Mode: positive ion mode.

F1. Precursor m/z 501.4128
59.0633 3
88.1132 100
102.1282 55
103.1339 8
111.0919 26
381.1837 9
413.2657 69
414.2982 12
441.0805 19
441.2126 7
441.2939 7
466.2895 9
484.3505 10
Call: Low-mass fragments fit 111.0919 C6H11N2+, 102.1282 C6H16N+, 88.1132 C5H14N+. Observed at 1059 s.

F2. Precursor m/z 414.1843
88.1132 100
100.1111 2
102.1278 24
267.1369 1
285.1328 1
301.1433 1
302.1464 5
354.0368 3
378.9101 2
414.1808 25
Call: Low-mass fragments fit 102.1278 C6H16N+, 88.1132 C5H14N+. Observed at 1072 s.

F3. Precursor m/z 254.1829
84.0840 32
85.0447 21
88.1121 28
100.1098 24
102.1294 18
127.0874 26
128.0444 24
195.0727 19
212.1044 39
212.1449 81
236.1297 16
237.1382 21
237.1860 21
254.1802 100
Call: Low-mass fragments fit 88.1121 C5H14N+. Observed at 1086 s.

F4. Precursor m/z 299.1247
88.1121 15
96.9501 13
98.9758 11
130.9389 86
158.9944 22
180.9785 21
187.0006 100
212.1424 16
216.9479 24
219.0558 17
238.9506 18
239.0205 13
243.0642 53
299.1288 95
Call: Precursor loses C4H8 to 243.0642. Low-mass fragments fit 88.1121 C5H14N+. Observed at 1093 s.

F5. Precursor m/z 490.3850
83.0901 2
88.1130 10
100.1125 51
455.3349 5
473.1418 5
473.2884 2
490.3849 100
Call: Low-mass fragments fit 100.1125 C6H14N+, 88.1130 C5H14N+. Observed at 1194 s.

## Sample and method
Sample origin: Rattus norvegicus
Sex: Female
Material: plasma
Time: 106 week of age
Strain: high responder to training (HRT)
Treatment: untrained control
Method: RP LC-QTOF
Study: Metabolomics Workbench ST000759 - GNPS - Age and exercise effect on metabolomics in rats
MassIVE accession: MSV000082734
